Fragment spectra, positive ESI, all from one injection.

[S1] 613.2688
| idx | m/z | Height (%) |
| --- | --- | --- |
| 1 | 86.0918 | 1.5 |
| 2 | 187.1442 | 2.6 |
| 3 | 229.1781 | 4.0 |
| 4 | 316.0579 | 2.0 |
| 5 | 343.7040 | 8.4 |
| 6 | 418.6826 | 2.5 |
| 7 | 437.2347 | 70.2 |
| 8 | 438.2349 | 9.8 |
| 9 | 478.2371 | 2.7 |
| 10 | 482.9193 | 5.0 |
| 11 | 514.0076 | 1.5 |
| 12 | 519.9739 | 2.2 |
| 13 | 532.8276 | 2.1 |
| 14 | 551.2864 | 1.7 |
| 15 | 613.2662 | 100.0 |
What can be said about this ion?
Likely formula C24H46O16 ([M+Na]+, ion C24H46NaO16+). Likely class: Organooxygen compounds. Another ion of the same compound would help confirm this. Estimated probability 0.86.
Peak assignments: 437.2347: C18H38NaO10+; 613.2662: C24H46NaO16+ (precursor)

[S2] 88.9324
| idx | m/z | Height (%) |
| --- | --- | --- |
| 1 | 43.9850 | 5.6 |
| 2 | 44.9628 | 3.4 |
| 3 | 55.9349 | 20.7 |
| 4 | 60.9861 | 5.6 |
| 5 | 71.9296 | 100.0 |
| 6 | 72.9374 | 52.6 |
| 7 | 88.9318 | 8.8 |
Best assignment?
Reads as inorganic or metal-containing ion. Estimated probability 0.80.

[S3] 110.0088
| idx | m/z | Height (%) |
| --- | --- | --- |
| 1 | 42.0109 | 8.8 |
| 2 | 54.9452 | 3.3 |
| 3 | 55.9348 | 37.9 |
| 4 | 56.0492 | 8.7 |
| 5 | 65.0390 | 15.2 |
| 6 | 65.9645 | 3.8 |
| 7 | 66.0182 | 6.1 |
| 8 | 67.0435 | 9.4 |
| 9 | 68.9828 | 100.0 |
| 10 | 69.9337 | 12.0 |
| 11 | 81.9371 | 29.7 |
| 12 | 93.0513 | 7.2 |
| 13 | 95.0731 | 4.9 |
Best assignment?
Reads as inorganic or metal-containing ion. Estimated probability 0.80.

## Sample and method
Source: Homo sapiens
Acquired on: 6545 Q-TOF LC/MS
Study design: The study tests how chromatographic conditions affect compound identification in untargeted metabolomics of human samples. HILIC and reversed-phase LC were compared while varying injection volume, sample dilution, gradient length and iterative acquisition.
Sample metadata: dose: 20 uL injection
Project: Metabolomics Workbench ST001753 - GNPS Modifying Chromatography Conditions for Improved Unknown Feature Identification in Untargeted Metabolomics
Tags: GNPS
Repository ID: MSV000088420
